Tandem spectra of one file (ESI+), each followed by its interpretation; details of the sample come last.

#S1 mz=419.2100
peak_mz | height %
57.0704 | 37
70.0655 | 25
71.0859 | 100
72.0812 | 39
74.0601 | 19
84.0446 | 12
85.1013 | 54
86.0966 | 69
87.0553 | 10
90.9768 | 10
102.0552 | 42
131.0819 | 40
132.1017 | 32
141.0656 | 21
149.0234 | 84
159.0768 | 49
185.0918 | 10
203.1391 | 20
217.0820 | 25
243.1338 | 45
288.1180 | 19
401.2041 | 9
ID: Small ions: 141.0656 C6H9N2O2+, 102.0552 C4H8NO2+, 87.0553 C3H7N2O+, 86.0966 C5H12N+, 85.1013 C6H13+, 84.0446 C4H6NO+, 74.0601 C3H8NO+, 72.0812 C4H10N+, 71.0859 C5H11+, 70.0655 C4H8N+, 57.0704 C4H9+. Retention time: 1.3 min.

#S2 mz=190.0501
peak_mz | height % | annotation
84.9599 | 8 | 
105.9629 | 5 | 
116.9662 | 8 | 
121.9662 | 4 | 
137.0597 | 4 | 
139.9823 | 16 | 
162.0550 | 100 | C9H8NO2+ (CO lost)
163.0588 | 12 | 
166.9812 | 4 | 
167.9771 | 26 | 
173.0816 | 7 | 
190.0499 | 94 | C10H8NO3+ (precursor)
ID: [M+H]+ of C10H7NO3, probably Kynurenic acid, O=C(O)c1cc(=O)c2ccccc2[nH]1. Confidence 0.83. Retention time: 1.3 min.
Candidates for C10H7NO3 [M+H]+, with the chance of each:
- Kynurenic acid, O=C(O)c1cc(=O)c2ccccc2[nH]1 83%
- other 17%

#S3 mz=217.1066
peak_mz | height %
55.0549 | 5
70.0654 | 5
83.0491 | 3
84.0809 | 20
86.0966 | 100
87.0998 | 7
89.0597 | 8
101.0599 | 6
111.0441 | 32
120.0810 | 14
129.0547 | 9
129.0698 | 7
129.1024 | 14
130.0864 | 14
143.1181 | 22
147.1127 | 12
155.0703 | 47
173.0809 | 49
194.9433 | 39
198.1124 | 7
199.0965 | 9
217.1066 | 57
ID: Small ions: 147.1127 C6H15N2O2+, 120.0810 C8H10N+, 89.0597 C4H9O2+, 86.0966 C5H12N+, 84.0809 C5H10N+, 70.0654 C4H8N+, 55.0549 C4H7+. Ranked ion formulas (unconfirmed): C9H14N4NaO+ (score 0.28, explains 56%). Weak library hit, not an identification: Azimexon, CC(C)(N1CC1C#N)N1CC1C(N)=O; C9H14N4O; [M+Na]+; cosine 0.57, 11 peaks. Retention time: 1.3 min.

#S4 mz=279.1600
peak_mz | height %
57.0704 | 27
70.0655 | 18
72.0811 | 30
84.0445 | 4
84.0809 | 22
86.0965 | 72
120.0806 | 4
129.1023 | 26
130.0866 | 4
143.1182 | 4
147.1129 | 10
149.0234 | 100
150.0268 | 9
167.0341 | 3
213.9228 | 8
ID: Small ions: 147.1129 C6H15N2O2+, 86.0965 C5H12N+, 84.0809 C5H10N+, 72.0811 C4H10N+, 70.0655 C4H8N+, 57.0704 C4H9+. Retention time: 1.3 min.

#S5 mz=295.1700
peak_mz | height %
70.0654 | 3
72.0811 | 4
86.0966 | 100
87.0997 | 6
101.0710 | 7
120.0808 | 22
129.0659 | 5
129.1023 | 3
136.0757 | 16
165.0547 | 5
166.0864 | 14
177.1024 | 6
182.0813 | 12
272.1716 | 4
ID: Small ions: 120.0808 C8H10N+, 101.0710 C4H9N2O+, 86.0966 C5H12N+. Retention time: 1.3 min.

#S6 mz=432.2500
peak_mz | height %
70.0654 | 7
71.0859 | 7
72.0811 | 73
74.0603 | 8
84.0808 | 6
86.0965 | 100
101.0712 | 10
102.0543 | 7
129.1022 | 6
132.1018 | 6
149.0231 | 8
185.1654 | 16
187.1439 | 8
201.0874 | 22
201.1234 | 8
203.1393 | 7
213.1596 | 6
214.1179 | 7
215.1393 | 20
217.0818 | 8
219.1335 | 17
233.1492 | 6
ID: Small ions: 102.0543 C4H8NO2+, 101.0712 C4H9N2O+, 86.0965 C5H12N+, 84.0808 C5H10N+, 74.0603 C3H8NO+, 72.0811 C4H10N+, 71.0859 C5H11+, 70.0654 C4H8N+. Ranked ion formulas (unconfirmed): C23H34N3O5+ (score 0.19, explains 100%). Retention time: 1.3 min.

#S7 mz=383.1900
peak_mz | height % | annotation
70.0655 | 15 | C4H8N+
72.0812 | 28 | C4H10N+
74.0604 | 7 | C3H8NO+
84.0446 | 6 | C4H6NO+
84.0807 | 7 | C5H10N+
86.0965 | 31 | C5H12N+
110.0713 | 58 | C5H8N3+
120.0809 | 20 | C8H10N+
128.1070 | 5 | C7H14NO+
129.1022 | 6 | C6H13N2O+
136.0757 | 18 | C8H10NO+
157.0973 | 7 | C7H13N2O2+
166.0865 | 16 | C9H12NO2+
173.1294 | 5 | 
178.1340 | 13 | C10H16N3+
189.0875 | 7 | C7H13N2O4+
201.1222 | 5 | C7H18N2NaO3+
223.1561 | 34 | C11H19N4O+
237.1236 | 7 | C12H17N2O3+
251.1510 | 25 | C12H19N4O2+
339.1641 | 7 | C13H24N4NaO5+ (C2H4O lost)
383.1903 | 100 | C15H28N4NaO6+ (precursor)
ID: Likely formula C15H28N4O6 ([M+Na]+, ion C15H28N4NaO6+). Another ion of the same compound would help confirm this. Confidence 0.80. Retention time: 1.3 min.

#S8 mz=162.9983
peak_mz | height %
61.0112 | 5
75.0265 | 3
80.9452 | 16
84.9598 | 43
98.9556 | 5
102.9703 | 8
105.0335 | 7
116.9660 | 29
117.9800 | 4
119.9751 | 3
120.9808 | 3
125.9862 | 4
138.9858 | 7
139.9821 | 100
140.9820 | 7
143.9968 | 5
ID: Likely inorganic or metal-containing ion. A better scan would help confirm this. Confidence 0.78. Retention time: 1.4 min.

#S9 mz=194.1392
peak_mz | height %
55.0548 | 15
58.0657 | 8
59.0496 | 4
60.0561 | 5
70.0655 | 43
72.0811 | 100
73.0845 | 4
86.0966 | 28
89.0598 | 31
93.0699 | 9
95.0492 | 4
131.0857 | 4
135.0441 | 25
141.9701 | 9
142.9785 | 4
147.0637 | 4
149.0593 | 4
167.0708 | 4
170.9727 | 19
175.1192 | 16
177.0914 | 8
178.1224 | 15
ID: Small ions: 89.0598 C4H9O2+, 86.0966 C5H12N+, 72.0811 C4H10N+, 58.0657 C3H8N+. Ranked ion formulas (unconfirmed): C8H20NO4+ (score 0.35, explains 58%). Retention time: 1.4 min.

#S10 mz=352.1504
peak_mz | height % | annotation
60.0449 | 8 | C2H6NO+
70.0655 | 31 | C4H8N+
72.0811 | 27 | C4H10N+
74.0604 | 4 | C3H8NO+
84.0445 | 17 | C4H6NO+
84.0810 | 19 | C5H10N+
86.0966 | 59 | C5H12N+
88.0394 | 5 | C3H6NO2+
102.0550 | 9 | C4H8NO2+
104.0529 | 5 | 
115.0867 | 5 | C5H11N2O+
120.0808 | 100 | C8H10N+
121.0843 | 5 | 
129.1024 | 25 | C6H13N2O+
136.0754 | 21 | C8H10NO+
141.0658 | 61 | C6H9N2O2+
159.0765 | 50 | C6H11N2O3+
166.0863 | 95 | C9H12NO2+
167.0899 | 11 | 
173.1285 | 11 | C8H17N2O2+
187.0711 | 40 | C7H11N2O4+
207.1131 | 13 | C11H15N2O2+
ID: [M+H]+ of C16H21N3O6; probably Glu-Gly-Phe, NC(CCC(=O)O)C(=O)NCC(=O)NC(Cc1ccccc1)C(=O)O or a near isomer. Confidence 0.72. Retention time: 1.4 min.
Candidates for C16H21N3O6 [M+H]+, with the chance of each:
- Glu-Gly-Phe, NC(CCC(=O)O)C(=O)NCC(=O)NC(Cc1ccccc1)C(=O)O 72%
- other 28%

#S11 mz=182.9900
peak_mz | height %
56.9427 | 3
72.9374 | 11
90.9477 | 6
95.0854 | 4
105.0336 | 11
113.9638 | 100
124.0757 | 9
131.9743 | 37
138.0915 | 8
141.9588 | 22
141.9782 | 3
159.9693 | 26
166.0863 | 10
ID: Likely inorganic or metal-containing ion. Confidence 0.80. Retention time: 1.4 min.

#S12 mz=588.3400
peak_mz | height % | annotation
70.0654 | 8 | C4H8N+
84.0447 | 6 | C4H6NO+
86.0966 | 100 | C5H12N+
101.0709 | 5 | C4H9N2O+
129.1026 | 5 | C6H13N2O+
130.0496 | 25 | C5H8NO3+
147.0765 | 64 | C5H11N2O3+
169.1331 | 4 | 
171.1127 | 4 | C8H15N2O2+
198.0873 | 9 | C8H12N3O3+
199.1806 | 52 | C11H23N2O+
201.0878 | 8 | 
201.8378 | 4 | 
218.1137 | 21 | 
227.1759 | 17 | C12H23N2O2+
240.1338 | 5 | C11H18N3O3+
329.1804 | 7 | 
344.1574 | 7 | C13H22N5O6+
362.1686 | 5 | 
383.0841 | 4 | 
442.2595 | 5 | 
542.0275 | 5 | 
ID: Likely formula C25H45N7O9 ([M+H]+, ion C25H46N7O9+). Confidence 0.90. Retention time: 1.5 min.

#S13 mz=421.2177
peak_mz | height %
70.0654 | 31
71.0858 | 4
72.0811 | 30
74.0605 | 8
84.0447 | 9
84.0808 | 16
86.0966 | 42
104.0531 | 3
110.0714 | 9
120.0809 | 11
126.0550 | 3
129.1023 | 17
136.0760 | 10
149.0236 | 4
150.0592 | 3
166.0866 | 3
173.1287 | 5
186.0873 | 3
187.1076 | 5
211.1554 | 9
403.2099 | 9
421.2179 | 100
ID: Small ions: 136.0760 C8H10NO+, 120.0809 C8H10N+, 86.0966 C5H12N+, 84.0808 C5H10N+, 84.0447 C4H6NO+, 74.0605 C3H8NO+, 72.0811 C4H10N+, 71.0858 C5H11+, 70.0654 C4H8N+. Retention time: 1.5 min.

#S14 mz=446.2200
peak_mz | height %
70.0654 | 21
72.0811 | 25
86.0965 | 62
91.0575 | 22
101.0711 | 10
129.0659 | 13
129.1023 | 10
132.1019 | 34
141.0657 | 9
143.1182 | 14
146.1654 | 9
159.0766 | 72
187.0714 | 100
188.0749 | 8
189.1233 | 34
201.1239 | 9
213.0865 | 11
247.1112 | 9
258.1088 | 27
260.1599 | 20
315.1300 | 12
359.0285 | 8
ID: Small ions: 159.0766 C6H11N2O3+, 146.1654 C7H20N3+, 143.1182 C7H15N2O+, 141.0657 C6H9N2O2+, 129.0659 C5H9N2O2+, 101.0711 C4H9N2O+, 86.0965 C5H12N+, 72.0811 C4H10N+, 70.0654 C4H8N+. Retention time: 1.5 min.

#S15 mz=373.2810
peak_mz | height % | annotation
70.0655 | 14 | C4H8N+
72.0811 | 11 | C4H10N+
84.0446 | 6 | C4H6NO+
84.0809 | 52 | C5H10N+
86.0965 | 84 | C5H12N+
91.0575 | 8 | 
101.1073 | 5 | C5H13N2+
110.0714 | 7 | C5H8N3+
129.1022 | 100 | C6H13N2O+
130.0863 | 3 | 
130.1059 | 5 | 
143.1175 | 4 | 
148.0605 | 5 | C5H10NO4+
197.1650 | 12 | C11H21N2O+
199.1804 | 28 | C11H23N2O+
227.1754 | 8 | C12H23N2O2+
229.1553 | 4 | 
242.1864 | 6 | C12H24N3O2+
245.1855 | 4 | 
247.1194 | 5 | 
261.1447 | 4 | 
373.2809 | 22 | C18H37N4O4+ (precursor)
ID: Likely formula C18H36N4O4 ([M+H]+, ion C18H37N4O4+). Confidence 0.98. Retention time: 1.5 min.
Candidates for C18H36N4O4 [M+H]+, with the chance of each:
- Lys-Leu-Leu, CC(C)CC(NC(=O)C(CC(C)C)NC(=O)C(N)CCCCN)C(=O)O 8%
- Lys-Leu-Ile, CCC(C)C(NC(=O)C(CC(C)C)NC(=O)C(N)CCCCN)C(=O)O 4%
- Lys-Ile-Leu, CCC(C)C(NC(=O)C(N)CCCCN)C(=O)NC(CC(C)C)C(=O)O 4%
- Lys-Ile-Ile, CCC(C)C(NC(=O)C(NC(=O)C(N)CCCCN)C(C)CC)C(=O)O 4%
- other 80%

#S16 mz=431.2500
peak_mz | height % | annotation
60.0449 | 12 | C2H6NO+
70.0655 | 83 | C4H8N+
72.0811 | 67 | C4H10N+
74.0604 | 13 | C3H8NO+
84.0447 | 13 | C4H6NO+
84.0809 | 23 | C5H10N+
86.0965 | 100 | C5H12N+
101.0712 | 12 | C4H9N2O+
110.0715 | 10 | C5H8N3+
129.1020 | 30 | C6H13N2O+
130.0499 | 10 | C5H8NO3+
136.0754 | 12 | C8H10NO+
143.1180 | 15 | C7H15N2O+
148.0606 | 11 | C5H10NO4+
157.1336 | 23 | C8H17N2O+
171.1128 | 11 | C8H15N2O2+
185.1286 | 23 | C9H17N2O2+
217.1186 | 24 | C9H17N2O4+
229.1180 | 11 | C10H17N2O4+
229.1548 | 75 | C11H21N2O3+
230.1582 | 13 | 
247.1290 | 26 | C10H19N2O5+
ID: Likely formula C19H34N4O7 ([M+H]+, ion C19H35N4O7+). Confidence 0.90. Retention time: 1.5 min.

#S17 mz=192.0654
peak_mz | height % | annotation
59.0496 | 7 | 
95.0856 | 4 | 
105.9629 | 3 | 
107.9600 | 3 | 
116.9663 | 5 | 
139.9823 | 12 | 
146.0601 | 100 | C9H8NO+ (CH2O2 lost)
147.0638 | 10 | 
167.9770 | 14 | 
192.0656 | 8 | C10H10NO3+ (precursor)
ID: Likely formula C10H9NO3 ([M+H]+, ion C10H10NO3+). A better scan would help confirm this. Confidence 0.82. Retention time: 1.5 min.

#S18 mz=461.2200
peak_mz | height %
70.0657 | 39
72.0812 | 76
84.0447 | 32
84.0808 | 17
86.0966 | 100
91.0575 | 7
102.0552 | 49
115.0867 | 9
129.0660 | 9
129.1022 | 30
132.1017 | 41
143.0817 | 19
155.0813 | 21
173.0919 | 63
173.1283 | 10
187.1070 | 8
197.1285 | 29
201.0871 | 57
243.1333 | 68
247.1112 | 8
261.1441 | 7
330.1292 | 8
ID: Small ions: 173.0919 C7H13N2O3+, 143.0817 C6H11N2O2+, 129.0660 C5H9N2O2+, 115.0867 C5H11N2O+, 102.0552 C4H8NO2+, 86.0966 C5H12N+, 84.0808 C5H10N+, 84.0447 C4H6NO+, 72.0812 C4H10N+, 70.0657 C4H8N+. Retention time: 1.5 min.

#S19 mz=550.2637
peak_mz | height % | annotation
70.0655 | 100 | C4H8N+
72.0812 | 11 | C4H10N+
74.0604 | 15 | C3H8NO+
84.0448 | 11 | C4H6NO+
86.0965 | 37 | C5H12N+
102.0552 | 27 | C4H8NO2+
110.0714 | 8 | C5H8N3+
129.1028 | 8 | C6H13N2O+
130.0861 | 10 | C6H12NO2+
132.1022 | 10 | C6H14NO2+
136.0755 | 9 | C8H10NO+
157.0975 | 8 | C7H13N2O2+
182.0802 | 8 | 
185.0925 | 30 | C8H13N2O3+
187.1087 | 8 | C8H15N2O3+
203.1036 | 15 | 
231.0987 | 10 | 
275.8672 | 8 | 
279.1345 | 80 | 
280.1378 | 10 | 
335.1085 | 8 | C13H15N6O5+
356.3768 | 8 | 
ID: Likely formula C24H35N7O8 ([M+H]+, ion C24H36N7O8+). Confidence 0.75. Retention time: 1.5 min.
Candidates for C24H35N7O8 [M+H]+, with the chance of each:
- N=C(N)NCCCC(NC(=O)C(N)CC(=O)O)C(=O)N1CCCC1C(=O)NC(Cc1ccc(O)cc1)C(=O)O (in silico) 7%
- N=C(N)NCCCC(N)C(=O)NC(CC(=O)O)C(=O)N1CCCC1C(=O)NC(Cc1ccc(O)cc1)C(=O)O (in silico) 6%
- other 87%

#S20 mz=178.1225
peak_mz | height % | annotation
55.9350 | 8 | 
58.0657 | 20 | C3H8N+
59.0496 | 12 | C3H7O+
73.0286 | 4 | 
86.0966 | 2 | 
88.0217 | 2 | 
88.9685 | 5 | 
91.0543 | 11 | C7H7+ (C4H9NO lost)
105.0335 | 9 | C7H5O+ (C4H11N lost)
109.0760 | 4 | 
119.0492 | 49 | C8H7O+ (C3H9N lost)
120.0524 | 5 | 
125.9608 | 5 | 
128.9509 | 25 | 
135.9454 | 11 | 
146.9613 | 15 | 
149.0236 | 15 | 
153.9558 | 6 | 
155.9749 | 6 | 
158.9615 | 4 | 
172.9531 | 3 | 
178.1226 | 100 | C11H16NO+ (precursor)
ID: Tentatively trimethyl(phenacyl)azanium, C[N+](C)(C)CC(=O)c1ccccc1 (C11H16NO, [M]+). Confidence 0.61. Retention time: 1.5 min.
Candidates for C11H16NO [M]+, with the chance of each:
- trimethyl(phenacyl)azanium, C[N+](C)(C)CC(=O)c1ccccc1 61%
- other 39%

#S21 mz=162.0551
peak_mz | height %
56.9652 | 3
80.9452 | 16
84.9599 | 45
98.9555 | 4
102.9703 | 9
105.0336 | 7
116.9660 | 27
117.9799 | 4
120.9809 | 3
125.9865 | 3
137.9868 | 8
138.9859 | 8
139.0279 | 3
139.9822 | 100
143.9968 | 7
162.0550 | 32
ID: The ion is C9H8NO2+. May be an in-source fragment. Some main peaks are unassigned, so the spectrum may be mixed. Retention time: 1.5 min.

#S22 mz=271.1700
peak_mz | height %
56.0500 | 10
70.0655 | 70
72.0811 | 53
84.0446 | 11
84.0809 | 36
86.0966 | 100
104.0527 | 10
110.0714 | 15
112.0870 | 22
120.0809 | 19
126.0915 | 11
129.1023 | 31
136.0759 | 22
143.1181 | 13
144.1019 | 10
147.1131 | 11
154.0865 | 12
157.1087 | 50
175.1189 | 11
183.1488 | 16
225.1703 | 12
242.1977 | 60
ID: Small ions: 120.0809 C8H10N+, 86.0966 C5H12N+, 84.0809 C5H10N+, 72.0811 C4H10N+, 70.0655 C4H8N+, 56.0500 C3H6N+. Retention time: 1.5 min.

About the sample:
Source: Rattus norvegicus
Instrument: Q Exactive
Study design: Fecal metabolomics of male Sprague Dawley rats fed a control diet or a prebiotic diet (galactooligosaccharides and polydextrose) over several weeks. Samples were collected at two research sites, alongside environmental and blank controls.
Run details: material: feces
Title: ONR RatStudy
MassIVE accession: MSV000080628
